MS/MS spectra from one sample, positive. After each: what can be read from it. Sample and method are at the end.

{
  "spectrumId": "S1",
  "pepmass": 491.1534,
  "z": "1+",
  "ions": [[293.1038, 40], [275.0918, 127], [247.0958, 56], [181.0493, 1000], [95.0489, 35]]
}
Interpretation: Tentative composition C24H27O11+. Confidence 0.80. Retention 207 s.
Fragment ions: 181.0493 C9H9O4+; 247.0958 C14H15O4+; 275.0918 C15H15O5+

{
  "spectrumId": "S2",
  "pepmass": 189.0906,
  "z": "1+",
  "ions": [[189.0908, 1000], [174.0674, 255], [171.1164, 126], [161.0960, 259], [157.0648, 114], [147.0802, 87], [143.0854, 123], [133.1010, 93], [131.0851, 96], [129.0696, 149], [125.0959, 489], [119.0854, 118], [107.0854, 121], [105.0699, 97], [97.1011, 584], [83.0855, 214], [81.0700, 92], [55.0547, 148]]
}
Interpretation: The ion is C12H13O2+. Confidence 0.99. Retention 187 s.
Fragment ions: 55.0547 C4H7+; 81.0700 C6H9+; 105.0699 C8H9+ loss of C4H4O2; 107.0854 C8H11+ loss of C4H2O2; 119.0854 C9H11+ loss of C3H2O2; 129.0696 C10H9+ loss of C2H4O2; 131.0851 C10H11+ loss of C2H2O2; 133.1010 C10H13+ loss of C2O2; 143.0854 C11H11+ loss of CH2O2; 147.0802 C10H11O+ loss of C2H2O; 157.0648 C11H9O+ loss of CH4O; 161.0960 C11H13O+ loss of CO; 174.0674 C11H10O2+•; 189.0908 C12H13O2+ (precursor)

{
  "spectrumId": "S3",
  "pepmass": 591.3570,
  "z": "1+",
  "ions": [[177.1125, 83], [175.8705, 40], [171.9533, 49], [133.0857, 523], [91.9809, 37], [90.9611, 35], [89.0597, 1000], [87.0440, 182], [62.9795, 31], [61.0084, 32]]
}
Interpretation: [M+H]+ of C26H54O14; best candidate, uncertain: HO-PEG13-OH, OCCOCCOCCOCCOCCOCCOCCOCCOCCOCCOCCOCCOCCO. Likely class: Organooxygen compounds. Confidence 0.57. Retention 183 s.
Fragment ions: 87.0440 C4H7O2+; 89.0597 C4H9O2+; 133.0857 C6H13O3+; 177.1125 C8H17O4+
Ranked candidates for C26H54O14 [M+H]+: HO-PEG13-OH, OCCOCCOCCOCCOCCOCCOCCOCCOCCOCCOCCOCCOCCO: 57%; not listed: 43%

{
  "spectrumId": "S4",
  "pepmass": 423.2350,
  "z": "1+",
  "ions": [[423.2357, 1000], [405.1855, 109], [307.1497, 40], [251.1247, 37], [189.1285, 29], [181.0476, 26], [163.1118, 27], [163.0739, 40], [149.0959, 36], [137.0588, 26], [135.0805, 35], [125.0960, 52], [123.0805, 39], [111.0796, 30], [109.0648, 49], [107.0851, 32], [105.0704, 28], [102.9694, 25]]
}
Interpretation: Fragments with one fitting formula: 163.1118 C11H15O+, 149.0959 C10H13O+, 135.0805 C9H11O+, 125.0960 C8H13O+, 123.0805 C8H11O+, 109.0648 C7H9O+, 107.0851 C8H11+. Retention 210 s.

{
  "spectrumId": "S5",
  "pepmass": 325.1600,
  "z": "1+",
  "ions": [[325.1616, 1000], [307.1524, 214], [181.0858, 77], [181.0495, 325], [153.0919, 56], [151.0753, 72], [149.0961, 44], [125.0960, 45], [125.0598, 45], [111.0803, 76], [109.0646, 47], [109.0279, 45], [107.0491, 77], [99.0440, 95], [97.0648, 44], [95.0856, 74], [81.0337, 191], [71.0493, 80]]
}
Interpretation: Tentative composition C15H26NaO6+. Confidence 0.56. Retention 197 s.
Fragment ions: 71.0493 C4H7O+; 81.0337 C5H5O+; 95.0856 C7H11+; 97.0648 C6H9O+; 99.0440 C5H7O2+; 107.0491 C7H7O+; 109.0279 C6H5O2+; 109.0646 C7H9O+; 111.0803 C7H11O+; 125.0598 C7H9O2+; 125.0960 C8H13O+; 149.0961 C10H13O+; 151.0753 C9H11O2+; 181.0858 C10H13O3+; 307.1524 C15H24NaO5+ loss of H2O; 325.1616 C15H26NaO6+ (precursor)

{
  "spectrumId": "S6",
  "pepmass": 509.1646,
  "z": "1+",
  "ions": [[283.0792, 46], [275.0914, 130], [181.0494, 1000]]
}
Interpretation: Ion C24H29O12+, likely [M+H]+ of C24H28O12; structure open. Confidence 0.82. Retention 207 s.
Fragment ions: 181.0494 C9H9O4+; 275.0914 C15H15O5+

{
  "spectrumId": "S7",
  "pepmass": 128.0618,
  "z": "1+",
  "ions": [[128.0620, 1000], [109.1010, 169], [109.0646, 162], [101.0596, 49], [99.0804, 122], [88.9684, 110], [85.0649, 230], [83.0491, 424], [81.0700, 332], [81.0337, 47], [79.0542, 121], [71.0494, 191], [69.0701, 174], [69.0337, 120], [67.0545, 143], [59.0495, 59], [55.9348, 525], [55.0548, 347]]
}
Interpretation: Fragments with one fitting formula: 67.0545 C5H7+. Retention 190 s.

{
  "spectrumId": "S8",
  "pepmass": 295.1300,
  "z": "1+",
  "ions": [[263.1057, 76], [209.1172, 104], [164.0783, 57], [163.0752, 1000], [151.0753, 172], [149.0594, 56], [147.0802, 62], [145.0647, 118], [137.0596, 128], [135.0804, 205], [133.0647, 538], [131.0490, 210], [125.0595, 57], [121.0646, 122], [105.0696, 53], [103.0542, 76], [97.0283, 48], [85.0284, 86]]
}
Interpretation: Tentative composition C19H19O3+. Confidence 0.73. Retention 186 s.
Fragment ions: 85.0284 C4H5O2+; 97.0283 C5H5O2+; 103.0542 C8H7+; 105.0696 C8H9+; 121.0646 C8H9O+; 125.0595 C7H9O2+; 131.0490 C9H7O+; 133.0647 C9H9O+; 135.0804 C9H11O+; 137.0596 C8H9O2+; 145.0647 C10H9O+; 147.0802 C10H11O+; 149.0594 C9H9O2+; 151.0753 C9H11O2+; 163.0752 C10H11O2+; 263.1057 C18H15O2+ loss of CH4O

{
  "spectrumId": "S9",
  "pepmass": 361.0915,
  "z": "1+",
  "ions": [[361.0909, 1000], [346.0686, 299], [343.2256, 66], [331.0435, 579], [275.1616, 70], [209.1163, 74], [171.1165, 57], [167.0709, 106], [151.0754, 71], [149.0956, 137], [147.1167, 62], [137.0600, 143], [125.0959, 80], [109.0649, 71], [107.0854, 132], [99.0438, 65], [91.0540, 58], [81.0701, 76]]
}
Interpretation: Ion C18H17O8+, likely [M+H]+ of C18H16O8; structure open. Likely class: Flavonoids. Confidence 0.79. Retention 205 s.
Fragment ions: 81.0701 C6H9+; 91.0540 C7H7+; 99.0438 C5H7O2+; 107.0854 C8H11+; 109.0649 C7H9O+; 137.0600 C8H9O2+; 149.0956 C10H13O+; 151.0754 C9H11O2+; 167.0709 C9H11O3+; 331.0435 C16H11O8+ loss of C2H6; 346.0686 C17H14O8+•; 361.0909 C18H17O8+ (precursor)
Ranked candidates for C18H16O8 [M+H]+: Sideritoflavone, COc1c(OC)c(O)c2c(=O)cc(-c3ccc(O)c(O)c3)oc2c1OC: 10%; Thymonin, COc1cc(-c2cc(=O)c3c(O)c(O)c(OC)c(OC)c3o2)ccc1O: 4%; not listed: 86%

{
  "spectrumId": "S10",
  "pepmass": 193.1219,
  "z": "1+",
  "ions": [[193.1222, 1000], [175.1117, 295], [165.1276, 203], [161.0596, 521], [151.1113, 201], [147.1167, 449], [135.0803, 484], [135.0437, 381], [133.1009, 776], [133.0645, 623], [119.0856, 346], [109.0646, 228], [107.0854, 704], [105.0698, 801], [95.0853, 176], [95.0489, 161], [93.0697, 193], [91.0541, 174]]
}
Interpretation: Likely Jasmonic acid, CCC=CCC1C(=O)CCC1CC(=O)O or a close isomer (C12H18O3, [M+H-H2O]+). Confidence 0.76. Retention 207 s.
Fragment ions: 91.0541 C7H7+; 93.0697 C7H9+; 95.0489 C6H7O+ loss of C6H10O; 95.0853 C7H11+ loss of C5H6O2; 105.0698 C8H9+ loss of C4H8O2; 107.0854 C8H11+ loss of C4H6O2; 109.0646 C7H9O+ loss of C5H8O; 119.0856 C9H11+ loss of C3H6O2; 133.0645 C9H9O+ loss of C3H8O; 133.1009 C10H13+ loss of C2H4O2; 135.0437 C8H7O2+ loss of C4H10; 135.0803 C9H11O+ loss of C3H6O; 147.1167 C11H15+ loss of CH2O2; 151.1113 C10H15O+ loss of C2H2O; 165.1276 C11H17O+ loss of CO; 175.1117 C12H15O+ loss of H2O; 193.1222 C12H17O2+ (precursor)
Ranked candidates for C12H18O3 [M+H-H2O]+: Jasmonic acid, CCC=CCC1C(=O)CCC1CC(=O)O: 32%; not listed: 68%

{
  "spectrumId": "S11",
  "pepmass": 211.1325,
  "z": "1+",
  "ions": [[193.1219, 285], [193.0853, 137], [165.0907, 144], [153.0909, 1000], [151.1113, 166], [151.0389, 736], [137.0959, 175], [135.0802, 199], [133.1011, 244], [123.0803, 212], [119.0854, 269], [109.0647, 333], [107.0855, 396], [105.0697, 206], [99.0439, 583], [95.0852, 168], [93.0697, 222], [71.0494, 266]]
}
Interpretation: Ion C12H19O3+, likely [M+H]+ of C12H18O3; structure open. Confidence 0.78. Retention 209 s.
Fragment ions: 71.0494 C4H7O+; 93.0697 C7H9+; 95.0852 C7H11+; 99.0439 C5H7O2+; 105.0697 C8H9+; 107.0855 C8H11+; 109.0647 C7H9O+; 119.0854 C9H11+ loss of C3H8O3; 123.0803 C8H11O+ loss of C4H8O2; 133.1011 C10H13+ loss of C2H6O3; 135.0802 C9H11O+ loss of C3H8O2; 137.0959 C9H13O+ loss of C3H6O2; 151.1113 C10H15O+ loss of C2H4O2; 153.0909 C9H13O2+ loss of C3H6O; 165.0907 C10H13O2+ loss of C2H6O; 193.1219 C12H17O2+ loss of H2O

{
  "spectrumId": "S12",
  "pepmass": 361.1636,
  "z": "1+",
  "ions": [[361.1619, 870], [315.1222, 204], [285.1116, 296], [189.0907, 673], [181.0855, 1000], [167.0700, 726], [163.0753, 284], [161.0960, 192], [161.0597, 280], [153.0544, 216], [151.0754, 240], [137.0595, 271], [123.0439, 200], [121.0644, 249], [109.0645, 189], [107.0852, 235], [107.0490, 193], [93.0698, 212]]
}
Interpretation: Possibly a dimer of the ion at 181.0855. Formula candidates: C20H25O6+ 0.89. Under C20H25O6+: peaks explained: 315.1222 C18H19O5+, 285.1116 C17H17O4+, 189.0907 C12H13O2+, 181.0855 C10H13O3+, 167.0700 C9H11O3+, 163.0753 C10H11O2+, 161.0960 C11H13O+, 161.0597 C10H9O2+, 153.0544 C8H9O3+, 151.0754 C9H11O2+, 137.0595 C8H9O2+, 123.0439 C7H7O2+, 121.0644 C8H9O+, 109.0645 C7H9O+, 107.0852 C8H11+, 107.0490 C7H7O+, 93.0698 C7H9+. Mass differences fit C2H6O to 315.1222. Retention 212 s.

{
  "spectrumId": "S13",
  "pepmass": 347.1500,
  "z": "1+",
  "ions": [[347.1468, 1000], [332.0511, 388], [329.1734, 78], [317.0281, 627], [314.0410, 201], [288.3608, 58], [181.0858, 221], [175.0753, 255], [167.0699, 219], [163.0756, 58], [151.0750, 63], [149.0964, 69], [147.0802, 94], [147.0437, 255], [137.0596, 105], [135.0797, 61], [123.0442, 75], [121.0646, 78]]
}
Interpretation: Ion C19H23O6+, likely [M+H]+ of C19H22O6; structure open. Confidence 0.85. Retention 185 s.
Fragment ions: 121.0646 C8H9O+; 123.0442 C7H7O2+; 135.0797 C9H11O+; 137.0596 C8H9O2+; 147.0437 C9H7O2+; 147.0802 C10H11O+; 149.0964 C10H13O+; 151.0750 C9H11O2+; 163.0756 C10H11O2+; 167.0699 C9H11O3+; 175.0753 C11H11O2+; 181.0858 C10H13O3+; 347.1468 C19H23O6+ (precursor)

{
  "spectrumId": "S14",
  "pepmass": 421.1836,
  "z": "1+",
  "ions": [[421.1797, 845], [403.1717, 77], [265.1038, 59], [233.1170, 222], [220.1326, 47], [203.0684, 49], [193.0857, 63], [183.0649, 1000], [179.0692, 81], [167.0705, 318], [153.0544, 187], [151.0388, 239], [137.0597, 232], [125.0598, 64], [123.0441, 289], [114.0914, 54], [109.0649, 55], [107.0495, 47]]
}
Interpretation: Fragments with one fitting formula: 167.0705 C9H11O3+, 153.0544 C8H9O3+, 125.0598 C7H9O2+, 123.0441 C7H7O2+, 114.0914 C6H12NO+, 109.0649 C7H9O+. Retention 198 s.

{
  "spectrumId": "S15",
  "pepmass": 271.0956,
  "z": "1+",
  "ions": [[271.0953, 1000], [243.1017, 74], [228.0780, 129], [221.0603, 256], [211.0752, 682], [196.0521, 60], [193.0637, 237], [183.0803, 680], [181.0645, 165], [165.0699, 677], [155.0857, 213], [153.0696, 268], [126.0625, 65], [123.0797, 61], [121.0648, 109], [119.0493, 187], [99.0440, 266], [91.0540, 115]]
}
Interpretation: [M+H]+ of C16H14O4; a weak lead is COc1cc(C=Cc2ccc(O)c(C=O)c2)ccc1O or something close to it. Likely class: Stilbenes. Confidence 0.50. Retention 200 s.
Fragment ions: 91.0540 C7H7+; 99.0440 C5H7O2+; 119.0493 C8H7O+; 121.0648 C8H9O+; 123.0797 C8H11O+; 153.0696 C12H9+; 155.0857 C12H11+; 165.0699 C13H9+; 181.0645 C13H9O+ loss of C3H6O3; 183.0803 C13H11O+ loss of C3H4O3; 193.0637 C14H9O+ loss of C2H6O3; 211.0752 C14H11O2+ loss of C2H4O2; 221.0603 C15H9O2+ loss of CH6O2; 228.0780 C14H12O3+•; 243.1017 C15H15O3+ loss of CO; 271.0953 C16H15O4+ (precursor)
Ranked candidates for C16H14O4 [M+H]+: COc1cc(C=Cc2ccc(O)c(C=O)c2)ccc1O: 12%; COc1cc(C=Cc2ccc(O)cc2)cc(C=O)c1O (in silico): 5%; not listed: 83%

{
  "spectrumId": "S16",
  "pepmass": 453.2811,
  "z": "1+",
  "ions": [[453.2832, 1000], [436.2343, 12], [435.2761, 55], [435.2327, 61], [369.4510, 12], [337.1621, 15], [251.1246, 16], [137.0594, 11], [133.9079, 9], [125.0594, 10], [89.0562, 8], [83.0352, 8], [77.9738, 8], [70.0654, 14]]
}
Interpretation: Fragments with one fitting formula: 125.0594 C7H9O2+, 70.0654 C4H8N+. Commonly read as 70.0654 (proline immonium), though other structures fit. Retention 202 s.

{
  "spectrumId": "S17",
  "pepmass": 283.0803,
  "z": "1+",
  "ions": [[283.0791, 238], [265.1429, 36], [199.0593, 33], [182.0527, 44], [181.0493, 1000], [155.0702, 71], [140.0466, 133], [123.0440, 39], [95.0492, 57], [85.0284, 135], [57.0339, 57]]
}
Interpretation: Ion C13H15O7+, likely [M+H]+ of C13H14O7; structure open. Likely class: Benzene and substituted derivatives. Confidence 0.80. Retention 205 s.
Fragment ions: 57.0339 C3H5O+; 85.0284 C4H5O2+; 95.0492 C6H7O+; 140.0466 C7H8O3+•; 155.0702 C8H11O3+; 181.0493 C9H9O4+; 283.0791 C13H15O7+ (precursor)
Ranked candidates for C13H14O7 [M+H]+: COc1cc(C(=O)OC2COC(=O)C2)cc(OC)c1O (in silico): 19%; not listed: 81%

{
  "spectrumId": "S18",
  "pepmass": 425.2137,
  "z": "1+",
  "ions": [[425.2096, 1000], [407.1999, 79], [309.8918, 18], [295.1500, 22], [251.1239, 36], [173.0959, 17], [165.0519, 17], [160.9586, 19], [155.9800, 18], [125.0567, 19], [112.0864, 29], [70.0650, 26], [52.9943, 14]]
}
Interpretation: Fragments with one fitting formula: 112.0864 C5H10N3+, 70.0650 C4H8N+. Commonly read as 70.0650 (proline immonium), though other structures fit. Retention 182 s.

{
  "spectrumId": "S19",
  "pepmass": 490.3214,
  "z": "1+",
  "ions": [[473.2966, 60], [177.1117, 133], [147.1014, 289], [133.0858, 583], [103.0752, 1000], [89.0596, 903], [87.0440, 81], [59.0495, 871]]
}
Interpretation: [M+NH4]+ of C21H44O11, probably COCCOCCOCCOCCOCCOCCOCCOCCOCCOCCO. Confidence 0.73. Retention 182 s.
Fragment ions: 59.0495 C3H7O+; 87.0440 C4H7O2+; 89.0596 C4H9O2+; 103.0752 C5H11O2+ from *CCOCCOC; 133.0858 C6H13O3+; 147.1014 C7H15O3+ from *CCOCCOCCOC; 177.1117 C8H17O4+; 473.2966 C21H45O11+ loss of NH3
Ranked candidates for C21H44O11 [M+NH4]+: COCCOCCOCCOCCOCCOCCOCCOCCOCCOCCO: 73%; not listed: 27%

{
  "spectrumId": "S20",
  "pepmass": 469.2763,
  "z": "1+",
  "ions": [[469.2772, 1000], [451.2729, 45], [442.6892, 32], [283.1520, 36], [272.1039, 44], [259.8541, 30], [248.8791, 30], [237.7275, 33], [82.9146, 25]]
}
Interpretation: Tentative composition C21H37N6O6+. A better scan would help confirm this. Retention 183 s.

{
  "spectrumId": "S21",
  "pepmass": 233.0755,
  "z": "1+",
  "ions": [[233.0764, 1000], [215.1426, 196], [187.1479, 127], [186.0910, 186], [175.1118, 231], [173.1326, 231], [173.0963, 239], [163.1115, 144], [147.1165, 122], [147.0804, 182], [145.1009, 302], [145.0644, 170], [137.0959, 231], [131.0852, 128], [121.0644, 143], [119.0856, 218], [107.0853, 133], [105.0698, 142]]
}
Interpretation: Fragments with one fitting formula: 145.1009 C11H13+, 131.0852 C10H11+, 121.0644 C8H9O+, 119.0856 C9H11+, 107.0853 C8H11+, 105.0698 C8H9+. Retention 196 s.

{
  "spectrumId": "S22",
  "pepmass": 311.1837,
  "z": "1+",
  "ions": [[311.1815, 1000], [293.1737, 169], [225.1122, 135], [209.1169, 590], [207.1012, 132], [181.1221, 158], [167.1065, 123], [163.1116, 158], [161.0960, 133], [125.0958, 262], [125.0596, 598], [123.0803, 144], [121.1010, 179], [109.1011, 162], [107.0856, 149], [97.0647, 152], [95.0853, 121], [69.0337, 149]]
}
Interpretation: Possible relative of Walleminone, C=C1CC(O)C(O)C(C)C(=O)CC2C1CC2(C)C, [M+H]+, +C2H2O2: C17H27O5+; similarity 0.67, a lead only. Formula candidates: C17H27O5+ 0.85. Under C17H27O5+: assigned ions: 293.1737 C17H25O4+, 225.1122 C12H17O4+, 209.1169 C12H17O3+, 207.1012 C12H15O3+, 181.1221 C11H17O2+, 167.1065 C10H15O2+, 163.1116 C11H15O+, 161.0960 C11H13O+, 125.0958 C8H13O+, 125.0596 C7H9O2+, 123.0803 C8H11O+, 121.1010 C9H13+, 109.1011 C8H13+, 107.0856 C8H11+, 97.0647 C6H9O+, 95.0853 C7H11+, 69.0337 C4H5O+. Mass differences fit H2O to 293.1737. Retention 199 s.

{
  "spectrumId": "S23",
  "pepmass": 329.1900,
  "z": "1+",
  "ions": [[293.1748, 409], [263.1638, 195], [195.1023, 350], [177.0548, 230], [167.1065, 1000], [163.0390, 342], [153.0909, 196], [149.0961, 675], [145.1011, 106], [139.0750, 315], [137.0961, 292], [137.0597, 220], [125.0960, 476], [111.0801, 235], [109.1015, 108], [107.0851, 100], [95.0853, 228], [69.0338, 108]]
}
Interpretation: Fragments with one fitting formula: 149.0961 C10H13O+, 145.1011 C11H13+, 137.0961 C9H13O+, 137.0597 C8H9O2+, 125.0960 C8H13O+, 111.0801 C7H11O+, 109.1015 C8H13+, 107.0851 C8H11+, 95.0853 C7H11+, 69.0338 C4H5O+. Retention 205 s.

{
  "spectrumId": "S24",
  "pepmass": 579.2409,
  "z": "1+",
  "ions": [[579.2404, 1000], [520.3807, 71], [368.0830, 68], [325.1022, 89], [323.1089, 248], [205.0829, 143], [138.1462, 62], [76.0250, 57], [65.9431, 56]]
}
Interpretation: The ion is C27H40NaO12+. A better scan would help confirm this. Retention 197 s.

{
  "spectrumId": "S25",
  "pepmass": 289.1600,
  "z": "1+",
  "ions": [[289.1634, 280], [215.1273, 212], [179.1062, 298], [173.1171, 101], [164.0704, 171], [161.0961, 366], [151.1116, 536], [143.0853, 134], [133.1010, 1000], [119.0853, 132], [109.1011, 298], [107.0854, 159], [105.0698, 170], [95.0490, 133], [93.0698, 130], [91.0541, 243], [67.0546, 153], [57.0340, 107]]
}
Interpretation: Fragments with one fitting formula: 151.1116 C10H15O+, 143.0853 C11H11+, 133.1010 C10H13+, 119.0853 C9H11+, 109.1011 C8H13+, 107.0854 C8H11+, 105.0698 C8H9+, 95.0490 C6H7O+, 93.0698 C7H9+, 91.0541 C7H7+, 67.0546 C5H7+, 57.0340 C3H5O+. Commonly read as 91.0541 (benzyl or tropylium), though other structures fit. Retention 185 s.

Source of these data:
Sample origin: Homo sapiens
Acquired on: Q Exactive
Study design: Human stool metabolomics from healthy adults sampled at baseline and during sleep restriction or sleep loss. Samples were collected at two visits, with repeated injections of each sample. Blanks, wash runs and a standard mix serve as controls.
Material: stool
Time: visit 2
Method: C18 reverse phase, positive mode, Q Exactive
Treatment: sleep restriction/sleep loss
Extract: ethanol-water (9:1)
Study: ONR Primary - Stool
